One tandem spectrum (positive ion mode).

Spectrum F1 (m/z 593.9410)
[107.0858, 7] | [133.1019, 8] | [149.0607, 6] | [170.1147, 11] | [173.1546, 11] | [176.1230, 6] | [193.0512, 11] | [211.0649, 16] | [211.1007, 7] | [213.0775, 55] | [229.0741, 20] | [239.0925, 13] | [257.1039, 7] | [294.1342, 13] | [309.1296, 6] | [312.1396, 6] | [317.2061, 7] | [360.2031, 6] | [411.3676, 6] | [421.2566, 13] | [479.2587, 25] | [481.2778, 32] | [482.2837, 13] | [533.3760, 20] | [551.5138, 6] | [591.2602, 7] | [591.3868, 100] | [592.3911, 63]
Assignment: Small ions: 133.1019 C10H13+, 107.0858 C8H11+. No confident formula. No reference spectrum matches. RT = 8.6 min

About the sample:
Species: Atta texana
Instrument: maXis
Study design: A laboratory Atta texana fungus garden fed maple leaves was deconstructed into maple leaves, four fungus garden layers (A to D, top to bottom) and three trash locations (top, middle, bottom). Extracts were profiled by LC-MS/MS to map how molecules change as plant material passes through the garden.
Method: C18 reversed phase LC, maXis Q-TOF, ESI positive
Setting: fungus garden layer B
Extract: dichloromethane-methanol (2:1)
Material: fungus garden
Dataset: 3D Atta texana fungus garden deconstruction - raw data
